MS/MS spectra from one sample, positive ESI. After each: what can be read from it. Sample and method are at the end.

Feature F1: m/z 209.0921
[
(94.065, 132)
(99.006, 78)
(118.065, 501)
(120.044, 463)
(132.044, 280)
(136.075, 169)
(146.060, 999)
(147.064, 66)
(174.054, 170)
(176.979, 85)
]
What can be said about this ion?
Tentative composition C10H13N2O3+. This spectrum alone may not be enough to confirm it. (p = 0.55). Retention time: 34 s.
Ranked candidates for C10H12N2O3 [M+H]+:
  0.53 Kynurenine, Nc1ccccc1C(=O)CC(N)C(=O)O
  0.47 none of these
Peaks:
  m/z 94.065 C6H8N+ (loss of C4H5NO3)
  m/z 118.065 C8H8N+ (loss of C2H5NO3)
  m/z 120.044 C7H6NO+ (loss of C3H7NO2)
  m/z 132.044 C8H6NO+ (loss of C2H7NO2)
  m/z 146.060 C9H8NO+ (loss of CH5NO2)

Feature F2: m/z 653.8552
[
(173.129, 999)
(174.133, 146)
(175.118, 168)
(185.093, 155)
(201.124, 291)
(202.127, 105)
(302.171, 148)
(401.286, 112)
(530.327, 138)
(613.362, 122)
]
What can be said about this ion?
Fragments with one fitting formula: 173.129 C8H17N2O2+. Retention time: 262 s.

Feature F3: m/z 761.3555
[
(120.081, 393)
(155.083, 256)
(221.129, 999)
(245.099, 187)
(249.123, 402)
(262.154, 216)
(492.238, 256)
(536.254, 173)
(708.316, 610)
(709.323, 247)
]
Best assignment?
Fragments with one fitting formula: 120.081 C8H10N+. Often a marker: 120.081 (phenylalanine immonium); isomers are possible. Retention time: 289 s.

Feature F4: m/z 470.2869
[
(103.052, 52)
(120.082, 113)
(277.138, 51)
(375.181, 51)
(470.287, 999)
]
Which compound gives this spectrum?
C26H41NNaO5+; most likely C26H41NO5 as [M+Na]+. No structure assigned. Likely class: Steroids and steroid derivatives. This ion alone may not settle the call. (p = 0.87). Retention time: 338 s.
Peaks:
  m/z 120.082 C8H10N+
  m/z 470.287 precursor

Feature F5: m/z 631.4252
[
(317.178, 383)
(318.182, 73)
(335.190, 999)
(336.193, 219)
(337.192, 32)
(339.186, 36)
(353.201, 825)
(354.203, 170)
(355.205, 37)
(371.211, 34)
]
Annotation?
Formula candidates: C34H65O6P2+, score 0.43. Retention time: 425 s.

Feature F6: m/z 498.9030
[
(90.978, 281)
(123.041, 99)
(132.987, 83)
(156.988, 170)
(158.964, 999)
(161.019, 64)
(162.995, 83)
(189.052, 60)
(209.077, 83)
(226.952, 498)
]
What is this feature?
Likely salt cluster ion: C7H3O10F6Na6+. (p = 0.96). Retention time: 775 s.

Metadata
Species: Homo sapiens
MS platform: maXis
Study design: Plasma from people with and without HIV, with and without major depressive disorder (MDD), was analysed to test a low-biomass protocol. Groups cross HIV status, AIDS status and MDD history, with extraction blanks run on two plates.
Sample: material: blood plasma; clinical group: HIV-, Lifetime MDD
Dataset: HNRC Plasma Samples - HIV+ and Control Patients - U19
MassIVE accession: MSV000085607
